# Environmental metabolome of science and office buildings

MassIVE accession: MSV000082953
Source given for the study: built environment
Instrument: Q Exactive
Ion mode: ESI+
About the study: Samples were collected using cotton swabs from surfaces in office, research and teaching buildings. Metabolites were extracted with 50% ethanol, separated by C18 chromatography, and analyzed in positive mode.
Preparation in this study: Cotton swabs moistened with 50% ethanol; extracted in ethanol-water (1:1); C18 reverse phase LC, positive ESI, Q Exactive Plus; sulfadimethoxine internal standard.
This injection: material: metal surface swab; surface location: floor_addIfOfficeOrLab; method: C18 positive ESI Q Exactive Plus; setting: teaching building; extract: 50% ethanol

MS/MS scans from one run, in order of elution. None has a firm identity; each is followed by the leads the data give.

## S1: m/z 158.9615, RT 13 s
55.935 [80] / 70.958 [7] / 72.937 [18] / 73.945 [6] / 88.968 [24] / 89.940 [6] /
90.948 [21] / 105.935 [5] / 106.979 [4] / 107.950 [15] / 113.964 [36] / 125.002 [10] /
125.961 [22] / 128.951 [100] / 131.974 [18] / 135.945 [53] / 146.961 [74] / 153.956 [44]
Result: Reads as inorganic or metal-containing ion. Estimated probability 0.80.

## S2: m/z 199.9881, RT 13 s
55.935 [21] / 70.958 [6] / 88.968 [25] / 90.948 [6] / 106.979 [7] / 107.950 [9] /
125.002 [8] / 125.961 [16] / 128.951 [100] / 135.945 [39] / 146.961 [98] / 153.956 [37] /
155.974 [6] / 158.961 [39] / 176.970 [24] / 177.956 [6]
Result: Reads as inorganic or metal-containing ion. Estimated probability 0.80.

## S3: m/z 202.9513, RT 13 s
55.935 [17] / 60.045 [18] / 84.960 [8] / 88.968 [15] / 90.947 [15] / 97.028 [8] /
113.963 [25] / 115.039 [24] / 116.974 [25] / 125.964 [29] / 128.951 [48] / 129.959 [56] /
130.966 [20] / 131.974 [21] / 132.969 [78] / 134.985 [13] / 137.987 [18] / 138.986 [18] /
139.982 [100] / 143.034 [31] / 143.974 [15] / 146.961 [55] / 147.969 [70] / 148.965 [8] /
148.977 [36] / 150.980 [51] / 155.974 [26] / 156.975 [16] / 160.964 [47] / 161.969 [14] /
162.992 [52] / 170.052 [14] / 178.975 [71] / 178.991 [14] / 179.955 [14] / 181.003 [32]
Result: Reads as inorganic or metal-containing ion. Estimated probability 0.80.

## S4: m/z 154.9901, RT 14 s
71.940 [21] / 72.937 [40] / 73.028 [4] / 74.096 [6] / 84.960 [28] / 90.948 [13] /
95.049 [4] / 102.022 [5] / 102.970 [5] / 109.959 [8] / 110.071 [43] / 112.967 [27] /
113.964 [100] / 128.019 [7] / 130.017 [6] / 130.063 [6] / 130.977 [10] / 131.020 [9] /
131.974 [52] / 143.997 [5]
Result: Reads as iron adduct ion (FeC4H7N2O+). This scan alone may not settle the call. Estimated probability 0.93.

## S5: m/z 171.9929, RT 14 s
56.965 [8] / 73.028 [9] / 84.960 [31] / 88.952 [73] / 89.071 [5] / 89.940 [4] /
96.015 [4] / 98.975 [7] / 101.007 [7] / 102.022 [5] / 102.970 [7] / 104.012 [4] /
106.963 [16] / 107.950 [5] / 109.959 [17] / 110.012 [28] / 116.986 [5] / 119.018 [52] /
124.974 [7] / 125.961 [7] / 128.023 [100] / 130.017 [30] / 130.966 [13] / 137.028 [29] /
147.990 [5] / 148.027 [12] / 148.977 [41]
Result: Reads as inorganic or metal-containing ion. This scan alone may not settle the call. Estimated probability 0.78.

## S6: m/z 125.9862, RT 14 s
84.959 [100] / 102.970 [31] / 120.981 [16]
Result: Reads as calcium adduct ion (CaC3H4NO2+). Estimated probability 0.65.

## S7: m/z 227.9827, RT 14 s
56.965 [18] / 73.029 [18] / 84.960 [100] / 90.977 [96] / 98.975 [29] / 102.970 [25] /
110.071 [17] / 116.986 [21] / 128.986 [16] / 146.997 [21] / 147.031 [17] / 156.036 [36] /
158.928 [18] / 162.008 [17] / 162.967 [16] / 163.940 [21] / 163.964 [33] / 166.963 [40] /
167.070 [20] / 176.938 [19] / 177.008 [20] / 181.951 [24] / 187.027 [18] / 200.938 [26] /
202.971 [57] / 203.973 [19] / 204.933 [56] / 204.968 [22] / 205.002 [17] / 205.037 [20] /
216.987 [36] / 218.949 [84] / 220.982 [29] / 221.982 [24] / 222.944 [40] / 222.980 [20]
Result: Reads as inorganic or metal-containing ion. This scan alone may not settle the call. Estimated probability 0.78.

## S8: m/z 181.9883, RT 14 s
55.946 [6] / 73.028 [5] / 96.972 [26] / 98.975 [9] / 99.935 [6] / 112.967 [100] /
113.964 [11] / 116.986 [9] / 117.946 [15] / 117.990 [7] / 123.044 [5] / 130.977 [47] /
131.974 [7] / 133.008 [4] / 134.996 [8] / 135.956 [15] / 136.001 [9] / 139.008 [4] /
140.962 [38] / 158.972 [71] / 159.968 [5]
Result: Reads as inorganic or metal-containing ion. Estimated probability 0.80.

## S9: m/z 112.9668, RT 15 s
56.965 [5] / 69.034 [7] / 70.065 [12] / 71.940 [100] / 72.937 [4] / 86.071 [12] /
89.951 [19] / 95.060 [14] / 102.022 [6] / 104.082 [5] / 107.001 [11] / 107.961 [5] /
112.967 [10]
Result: No formula scored well. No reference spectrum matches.

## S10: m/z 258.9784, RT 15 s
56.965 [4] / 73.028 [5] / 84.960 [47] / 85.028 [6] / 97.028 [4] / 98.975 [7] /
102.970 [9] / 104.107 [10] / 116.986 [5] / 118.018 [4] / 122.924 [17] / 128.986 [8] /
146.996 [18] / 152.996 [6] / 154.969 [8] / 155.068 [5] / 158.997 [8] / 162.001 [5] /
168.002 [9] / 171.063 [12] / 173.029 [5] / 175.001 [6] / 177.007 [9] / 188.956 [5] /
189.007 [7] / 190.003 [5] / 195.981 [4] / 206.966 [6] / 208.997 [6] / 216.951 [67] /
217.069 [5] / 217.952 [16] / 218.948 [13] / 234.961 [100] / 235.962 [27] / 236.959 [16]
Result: Reads as metal adduct ion. Estimated probability 0.52.

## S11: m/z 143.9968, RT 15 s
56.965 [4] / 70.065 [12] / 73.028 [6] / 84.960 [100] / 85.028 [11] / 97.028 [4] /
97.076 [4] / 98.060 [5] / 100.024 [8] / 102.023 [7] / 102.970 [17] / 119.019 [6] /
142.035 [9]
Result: No formula scored well. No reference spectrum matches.

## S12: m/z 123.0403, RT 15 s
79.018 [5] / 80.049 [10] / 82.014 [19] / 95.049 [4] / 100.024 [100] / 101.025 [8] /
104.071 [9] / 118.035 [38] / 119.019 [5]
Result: Reads as magnesium adduct ion (MgC4H7N2O+). Estimated probability 0.82.

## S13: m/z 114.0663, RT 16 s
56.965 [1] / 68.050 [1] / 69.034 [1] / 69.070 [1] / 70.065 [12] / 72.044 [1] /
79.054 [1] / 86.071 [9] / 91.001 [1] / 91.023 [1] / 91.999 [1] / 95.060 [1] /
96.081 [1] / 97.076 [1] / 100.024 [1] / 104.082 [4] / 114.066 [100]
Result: Composition C4H8N3O+; not identified further. This scan alone may not settle the call.

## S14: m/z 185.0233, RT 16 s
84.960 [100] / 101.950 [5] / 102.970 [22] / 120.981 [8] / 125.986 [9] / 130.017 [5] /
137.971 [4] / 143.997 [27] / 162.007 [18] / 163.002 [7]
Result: Reads as calcium adduct ion (CaC5H9N2O3+). Estimated probability 0.72.

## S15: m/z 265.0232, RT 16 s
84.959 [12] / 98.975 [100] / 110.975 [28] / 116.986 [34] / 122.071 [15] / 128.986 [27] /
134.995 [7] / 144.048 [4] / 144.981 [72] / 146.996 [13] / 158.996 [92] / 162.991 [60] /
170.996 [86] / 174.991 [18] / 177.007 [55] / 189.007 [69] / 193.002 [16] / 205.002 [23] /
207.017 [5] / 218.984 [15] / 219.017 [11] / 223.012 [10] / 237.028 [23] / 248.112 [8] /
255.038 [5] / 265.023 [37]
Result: Reads as calcium adduct ion (CaC7H13O8+). Estimated probability 0.97.

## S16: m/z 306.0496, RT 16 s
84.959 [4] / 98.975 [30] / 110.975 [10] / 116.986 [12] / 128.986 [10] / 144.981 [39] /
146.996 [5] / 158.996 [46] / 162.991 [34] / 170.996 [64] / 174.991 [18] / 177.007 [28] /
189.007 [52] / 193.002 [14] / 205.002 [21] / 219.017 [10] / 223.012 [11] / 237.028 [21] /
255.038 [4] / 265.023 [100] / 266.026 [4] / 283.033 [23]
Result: Reads as metal adduct ion. Estimated probability 0.81.
